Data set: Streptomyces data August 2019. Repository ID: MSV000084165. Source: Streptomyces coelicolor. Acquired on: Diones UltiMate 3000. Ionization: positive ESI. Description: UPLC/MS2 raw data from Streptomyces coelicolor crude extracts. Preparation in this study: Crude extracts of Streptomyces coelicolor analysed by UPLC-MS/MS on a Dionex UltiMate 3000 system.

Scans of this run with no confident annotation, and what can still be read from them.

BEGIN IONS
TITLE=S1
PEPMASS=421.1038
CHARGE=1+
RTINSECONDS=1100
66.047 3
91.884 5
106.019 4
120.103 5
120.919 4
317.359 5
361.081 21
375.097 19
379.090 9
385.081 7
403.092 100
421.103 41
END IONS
Likely formula C22H16N2O7 ([M+H]+, ion C22H17N2O7+).
Fragment ions: 361.081 = C20H13N2O5+ loss of C2H4O2 | 375.097 = C21H15N2O5+ loss of CH2O2 | 379.090 = C20H15N2O6+ loss of C2H2O | 385.081 = C22H13N2O5+ loss of 2 H2O | 403.092 = C22H15N2O6+ loss of H2O | 421.103 = precursor

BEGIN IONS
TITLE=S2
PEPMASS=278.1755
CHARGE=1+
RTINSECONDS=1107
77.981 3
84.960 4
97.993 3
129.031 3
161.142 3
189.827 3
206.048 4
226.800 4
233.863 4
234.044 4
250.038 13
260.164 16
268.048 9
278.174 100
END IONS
Likely formula C16H23NO3 ([M+H]+, ion C16H24NO3+).

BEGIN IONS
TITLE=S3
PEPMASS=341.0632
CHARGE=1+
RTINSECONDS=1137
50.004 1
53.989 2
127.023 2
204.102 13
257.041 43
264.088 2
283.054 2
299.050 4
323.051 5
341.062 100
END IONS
Likely formula C16H14O7 ([M+Na]+, ion C16H14NaO7+). This ion alone may not settle the call.
Fragment ions: 257.041 = C12H10NaO5+ loss of C4H4O2 | 299.050 = C14H12NaO6+ loss of C2H2O | 323.051 = C16H12NaO6+ loss of H2O | 341.062 = precursor

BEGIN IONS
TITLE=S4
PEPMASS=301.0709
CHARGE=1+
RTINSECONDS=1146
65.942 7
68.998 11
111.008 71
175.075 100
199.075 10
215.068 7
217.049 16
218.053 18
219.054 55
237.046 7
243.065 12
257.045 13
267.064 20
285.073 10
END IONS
The ion is C16H13O6+.

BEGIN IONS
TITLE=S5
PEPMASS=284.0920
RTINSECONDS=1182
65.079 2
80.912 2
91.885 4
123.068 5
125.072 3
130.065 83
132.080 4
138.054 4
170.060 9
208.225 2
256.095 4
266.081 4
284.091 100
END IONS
Tentative composition C16H14NO4+.
Fragment ions: 130.065 = C9H8N+ | 132.080 = C9H10N+ | 138.054 = C7H8NO2+ | 170.060 = C11H8NO+ | 256.095 = C15H14NO3+ loss of CO | 266.081 = C16H12NO3+ loss of H2O | 284.091 = precursor

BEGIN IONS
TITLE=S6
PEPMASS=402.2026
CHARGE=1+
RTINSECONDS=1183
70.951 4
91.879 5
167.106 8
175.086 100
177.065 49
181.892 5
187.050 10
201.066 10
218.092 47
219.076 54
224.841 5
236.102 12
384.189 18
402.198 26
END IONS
Tentative composition C21H28N3O5+.
Fragment ions: 167.106 = C10H15O2+ | 175.086 = C10H11N2O+ | 177.065 = C9H9N2O2+ | 187.050 = C10H7N2O2+ | 201.066 = C11H9N2O2+ | 218.092 = C11H12N3O2+ | 219.076 = C11H11N2O3+ | 236.102 = C11H14N3O3+ | 384.189 = C21H26N3O4+ loss of H2O | 402.198 = precursor

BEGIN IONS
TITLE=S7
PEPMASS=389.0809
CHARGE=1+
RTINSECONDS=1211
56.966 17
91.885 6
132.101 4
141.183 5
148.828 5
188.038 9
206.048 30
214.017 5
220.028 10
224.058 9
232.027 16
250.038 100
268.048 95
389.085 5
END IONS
Tentative formulas, best first: C18H17N2O6S+ 0.26. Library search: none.

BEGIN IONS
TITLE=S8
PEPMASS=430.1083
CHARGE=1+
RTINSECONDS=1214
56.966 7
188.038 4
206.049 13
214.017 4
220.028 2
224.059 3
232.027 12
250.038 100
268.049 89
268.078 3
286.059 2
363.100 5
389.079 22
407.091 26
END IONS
Tentative formulas, best first: C20H20N3O6S+ 0.21. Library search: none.

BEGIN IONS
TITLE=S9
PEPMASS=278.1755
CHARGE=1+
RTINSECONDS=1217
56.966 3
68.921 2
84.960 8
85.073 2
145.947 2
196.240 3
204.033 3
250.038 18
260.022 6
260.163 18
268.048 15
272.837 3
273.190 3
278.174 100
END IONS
Likely formula C16H23NO3 ([M+H]+, ion C16H24NO3+).

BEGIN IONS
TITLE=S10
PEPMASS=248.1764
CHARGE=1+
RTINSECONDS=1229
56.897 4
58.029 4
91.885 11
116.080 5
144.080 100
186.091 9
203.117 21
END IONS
Tentatively tryptamine-C4:0, CCCC(=O)NCCc1c[nH]c2ccccc12 or a related isomer (C14H18N2O, [M+NH4]+). Likely class: Indoles and derivatives.
Fragment ions: 58.029 = C2H4NO+ | 144.080 = C10H10N+ | 203.117 = C12H15N2O+ loss of C2H7N
Candidates for C14H18N2O [M+NH4]+, with the chance of each: tryptamine-C4:0, CCCC(=O)NCCc1c[nH]c2ccccc12 18% | none of these 82%

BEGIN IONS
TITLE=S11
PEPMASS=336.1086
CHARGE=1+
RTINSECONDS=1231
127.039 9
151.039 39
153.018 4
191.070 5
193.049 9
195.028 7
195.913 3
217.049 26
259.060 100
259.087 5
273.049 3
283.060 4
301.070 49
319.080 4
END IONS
[M+NH4]+ of C16H14O7; best candidate, uncertain: SEK-4b, Cc1cc(O)cc2c1C(=O)CC(O)(Cc1cc(O)cc(=O)o1)O2. Likely class: Benzopyrans.
Fragment ions: 127.039 = C6H7O3+ | 151.039 = C8H7O3+ | 191.070 = C11H11O3+ | 193.049 = C10H9O4+ | 195.028 = C9H7O5+ | 217.049 = C12H9O4+ | 259.060 = C14H11O5+ loss of C2H7NO2 | 301.070 = C16H13O6+ loss of H2O + NH3 | 319.080 = C16H15O7+ loss of NH3
Candidates for C16H14O7 [M+NH4]+, with the chance of each: SEK-4b, Cc1cc(O)cc2c1C(=O)CC(O)(Cc1cc(O)cc(=O)o1)O2 70% | CC1(O)CC(=O)c2c(Cc3cc(O)cc(=O)o3)cc(O)cc2O1 4% | none of these 26%

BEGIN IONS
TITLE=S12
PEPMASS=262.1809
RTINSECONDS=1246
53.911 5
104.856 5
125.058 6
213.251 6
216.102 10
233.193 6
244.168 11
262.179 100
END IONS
Tentative composition C16H24NO2+.

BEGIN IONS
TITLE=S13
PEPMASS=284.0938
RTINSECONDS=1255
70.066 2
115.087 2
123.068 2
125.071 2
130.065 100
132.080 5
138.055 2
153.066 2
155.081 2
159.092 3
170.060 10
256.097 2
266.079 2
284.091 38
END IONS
Tentative composition C16H14NO4+.
Fragment ions: 130.065 = C9H8N+ | 132.080 = C9H10N+ | 170.060 = C11H8NO+ | 284.091 = precursor

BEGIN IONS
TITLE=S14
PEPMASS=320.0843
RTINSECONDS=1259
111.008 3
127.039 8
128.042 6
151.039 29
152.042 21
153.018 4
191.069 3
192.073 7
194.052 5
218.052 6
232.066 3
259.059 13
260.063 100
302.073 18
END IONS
Tentative composition C16H15O7+. What was isolated is the M+1 isotope of that ion.

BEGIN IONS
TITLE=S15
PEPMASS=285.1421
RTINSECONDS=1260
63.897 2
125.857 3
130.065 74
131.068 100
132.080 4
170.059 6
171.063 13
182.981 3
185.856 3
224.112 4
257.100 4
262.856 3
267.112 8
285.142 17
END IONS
cyclo(L-Trp-L-Pro), O=C1NC(Cc2c[nH]c3ccccc23)C(=O)N2CCCC12 or a close isomer (C16H17N3O2, [M+H]+). Likely class: Carboxylic acids and derivatives. What was isolated is the M+1 isotope of that ion.

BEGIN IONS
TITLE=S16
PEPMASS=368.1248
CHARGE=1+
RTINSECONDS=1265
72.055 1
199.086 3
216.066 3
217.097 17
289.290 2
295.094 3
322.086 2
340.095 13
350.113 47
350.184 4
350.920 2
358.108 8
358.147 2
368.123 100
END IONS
Tentative composition C19H18N3O5+.
Fragment ions: 199.086 = C12H11N2O+ | 216.066 = C12H10NO3+ | 217.097 = C12H13N2O2+ | 295.094 = C18H15O4+ loss of CH3N3O | 340.095 = C17H14N3O5+ loss of C2H4 | 350.113 = C19H16N3O4+ loss of H2O | 368.123 = precursor

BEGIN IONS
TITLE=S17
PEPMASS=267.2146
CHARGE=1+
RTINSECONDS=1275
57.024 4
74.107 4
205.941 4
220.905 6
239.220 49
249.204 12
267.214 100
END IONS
Precursor loses H2O to 249.204, CO to 239.220. No confident formula. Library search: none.

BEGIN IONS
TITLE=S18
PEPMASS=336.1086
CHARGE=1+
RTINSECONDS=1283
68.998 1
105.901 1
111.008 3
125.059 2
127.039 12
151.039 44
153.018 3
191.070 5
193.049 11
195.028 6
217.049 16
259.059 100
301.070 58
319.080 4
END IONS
[M+NH4]+ of C16H14O7, probably SEK-4b, Cc1cc(O)cc2c1C(=O)CC(O)(Cc1cc(O)cc(=O)o1)O2. Likely class: Benzopyrans.
Fragment ions: 127.039 = C6H7O3+ (piece *Cc1cc(O)cc(=O)o1) | 151.039 = C8H7O3+ | 191.070 = C11H11O3+ | 193.049 = C10H9O4+ (piece *C1(O)CC(=O)c2c(C)cc(O)cc2O1) | 195.028 = C9H7O5+ | 217.049 = C12H9O4+ | 259.059 = C14H11O5+ loss of C2H7NO2 | 301.070 = C16H13O6+ loss of H2O + NH3
Candidates for C16H14O7 [M+NH4]+, with the chance of each: SEK-4b, Cc1cc(O)cc2c1C(=O)CC(O)(Cc1cc(O)cc(=O)o1)O2 71% | CC1(O)CC(=O)c2c(Cc3cc(O)cc(=O)o3)cc(O)cc2O1 4% | none of these 25%

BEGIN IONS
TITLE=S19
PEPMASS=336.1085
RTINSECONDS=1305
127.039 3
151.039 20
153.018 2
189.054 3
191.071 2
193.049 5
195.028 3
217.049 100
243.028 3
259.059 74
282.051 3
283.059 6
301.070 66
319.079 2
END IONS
[M+NH4]+ of C16H14O7; best candidate, uncertain: SEK-4b, Cc1cc(O)cc2c1C(=O)CC(O)(Cc1cc(O)cc(=O)o1)O2. Likely class: Benzopyrans.
Fragment ions: 151.039 = C8H7O3+ | 193.049 = C10H9O4+ | 217.049 = C12H9O4+ | 259.059 = C14H11O5+ loss of C2H7NO2 | 283.059 = C16H11O5+ loss of 2 H2O + NH3 | 301.070 = C16H13O6+ loss of H2O + NH3
Candidates for C16H14O7 [M+NH4]+, with the chance of each: SEK-4b, Cc1cc(O)cc2c1C(=O)CC(O)(Cc1cc(O)cc(=O)o1)O2 68% | CC1(O)CC(=O)c2c(Cc3cc(O)cc(=O)o3)cc(O)cc2O1 4% | none of these 28%

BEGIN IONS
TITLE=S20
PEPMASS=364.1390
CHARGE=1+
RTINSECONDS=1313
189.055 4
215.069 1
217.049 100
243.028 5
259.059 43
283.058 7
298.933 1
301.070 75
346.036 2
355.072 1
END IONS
Tentative composition C18H22NO7+.
Fragment ions: 217.049 = C12H9O4+ | 259.059 = C14H11O5+ | 283.058 = C16H11O5+ loss of C2H11NO2 | 301.070 = C16H13O6+ loss of C2H9NO

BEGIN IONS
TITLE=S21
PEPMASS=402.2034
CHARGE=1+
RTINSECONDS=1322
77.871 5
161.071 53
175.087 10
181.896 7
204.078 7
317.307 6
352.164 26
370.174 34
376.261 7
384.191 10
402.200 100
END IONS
Likely formula C21H27N3O5 ([M+H]+, ion C21H28N3O5+).
Fragment ions: 161.071 = C9H9N2O+ | 175.087 = C10H11N2O+ | 352.164 = C20H22N3O3+ loss of CH6O2 | 370.174 = C20H24N3O4+ loss of CH4O | 384.191 = C21H26N3O4+ loss of H2O | 402.200 = precursor

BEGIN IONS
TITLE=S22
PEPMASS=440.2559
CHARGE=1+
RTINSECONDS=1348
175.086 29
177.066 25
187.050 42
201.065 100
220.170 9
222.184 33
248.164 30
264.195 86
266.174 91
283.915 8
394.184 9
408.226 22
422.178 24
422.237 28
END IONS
Tentative composition C25H34N3O4+.
Fragment ions: 175.086 = C10H11N2O+ | 177.066 = C9H9N2O2+ | 187.050 = C10H7N2O2+ | 201.065 = C11H9N2O2+ | 220.170 = C14H22NO+ | 222.184 = C14H24NO+ | 248.164 = C15H22NO2+ | 264.195 = C16H26NO2+ | 266.174 = C15H24NO3+ | 408.226 = C24H30N3O3+ loss of CH4O

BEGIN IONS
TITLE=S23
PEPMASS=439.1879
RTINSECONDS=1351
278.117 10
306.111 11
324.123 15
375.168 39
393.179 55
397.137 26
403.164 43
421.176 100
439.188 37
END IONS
Tentative composition C24H27N2O6+.
Fragment ions: 278.117 = C18H16NO2+ | 306.111 = C19H16NO3+ | 324.123 = C19H18NO4+ | 375.168 = C23H23N2O3+ loss of CH2O2 + H2O | 393.179 = C23H25N2O4+ loss of CH2O2 | 397.137 = C21H21N2O6+ loss of C3H6 | 403.164 = C24H23N2O4+ loss of 2 H2O | 421.176 = C24H25N2O5+ loss of H2O | 439.188 = precursor

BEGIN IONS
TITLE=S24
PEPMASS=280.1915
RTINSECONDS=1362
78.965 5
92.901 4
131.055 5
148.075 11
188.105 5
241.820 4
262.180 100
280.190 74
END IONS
Tentative composition C16H26NO3+.
Fragment ions: 148.075 = C9H10NO+ | 262.180 = C16H24NO2+ loss of H2O | 280.190 = precursor
Candidates for C16H25NO3 [M+H]+, with the chance of each: CC1CC(O)C23CCCN4CCCC42C(=O)CC3C1O 11% | CC1CC(O)C2(CCCN3CCCC32)C2CC(=O)OC12 5% | Serratezomine A, CC1CC2OC(=O)CC(C1O)C21CCCN2CCCC21 3% | none of these 81%

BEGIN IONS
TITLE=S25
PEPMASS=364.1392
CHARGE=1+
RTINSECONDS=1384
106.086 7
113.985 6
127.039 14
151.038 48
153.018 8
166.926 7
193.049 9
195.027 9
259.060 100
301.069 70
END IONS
Tentative formulas, best first: C18H22NO7+ 0.70. Under C18H22NO7+: fragments: 301.069 C16H13O6+, 259.060 C14H11O5+, 195.027 C9H7O5+, 193.049 C10H9O4+, 153.018 C7H5O4+, 151.038 C8H7O3+, 127.039 C6H7O3+. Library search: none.

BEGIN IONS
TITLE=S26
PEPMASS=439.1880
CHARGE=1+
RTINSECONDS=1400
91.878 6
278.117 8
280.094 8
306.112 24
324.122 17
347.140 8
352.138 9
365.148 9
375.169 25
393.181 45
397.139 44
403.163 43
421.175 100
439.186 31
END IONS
Tentative composition C24H27N2O6+.
Fragment ions: 278.117 = C18H16NO2+ | 306.112 = C19H16NO3+ | 324.122 = C19H18NO4+ | 347.140 = C21H19N2O3+ loss of C3H8O3 | 365.148 = C21H21N2O4+ loss of C3H6O2 | 375.169 = C23H23N2O3+ loss of CH2O2 + H2O | 393.181 = C23H25N2O4+ loss of CH2O2 | 397.139 = C21H21N2O6+ loss of C3H6 | 403.163 = C24H23N2O4+ loss of 2 H2O | 421.175 = C24H25N2O5+ loss of H2O | 439.186 = precursor

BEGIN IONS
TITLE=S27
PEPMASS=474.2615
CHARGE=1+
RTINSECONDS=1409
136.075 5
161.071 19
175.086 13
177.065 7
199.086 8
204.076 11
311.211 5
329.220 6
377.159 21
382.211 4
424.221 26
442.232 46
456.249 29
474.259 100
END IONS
Tentative composition C25H36N3O6+.
Fragment ions: 136.075 = C8H10NO+ | 161.071 = C9H9N2O+ | 175.086 = C10H11N2O+ | 177.065 = C9H9N2O2+ | 199.086 = C12H11N2O+ | 204.076 = C10H10N3O2+ | 311.211 = C20H27N2O+ | 329.220 = C20H29N2O2+ | 382.211 = C22H28N3O3+ loss of C3H8O3 | 424.221 = C24H30N3O4+ loss of CH6O2 | 442.232 = C24H32N3O5+ loss of CH4O | 456.249 = C25H34N3O5+ loss of H2O | 474.259 = precursor

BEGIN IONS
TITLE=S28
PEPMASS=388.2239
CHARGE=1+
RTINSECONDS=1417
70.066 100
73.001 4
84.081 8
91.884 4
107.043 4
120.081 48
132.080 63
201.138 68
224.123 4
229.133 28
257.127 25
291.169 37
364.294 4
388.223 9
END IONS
Tentative composition C21H30N3O4+. Likely class: Carboxylic acids and derivatives.
Fragment ions: 70.066 = C4H8N+ | 84.081 = C5H10N+ | 120.081 = C8H10N+ | 132.080 = C9H10N+ | 201.138 = C13H17N2+ | 229.133 = C14H17N2O+ | 257.127 = C15H17N2O2+ | 291.169 = C16H23N2O3+ loss of C5H7NO | 388.223 = precursor

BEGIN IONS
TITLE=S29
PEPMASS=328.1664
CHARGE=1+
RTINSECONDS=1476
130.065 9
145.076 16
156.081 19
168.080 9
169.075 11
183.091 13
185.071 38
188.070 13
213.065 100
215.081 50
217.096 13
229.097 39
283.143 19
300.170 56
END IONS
Reads as calcium adduct ion (CaC12H29N2O4Na+).
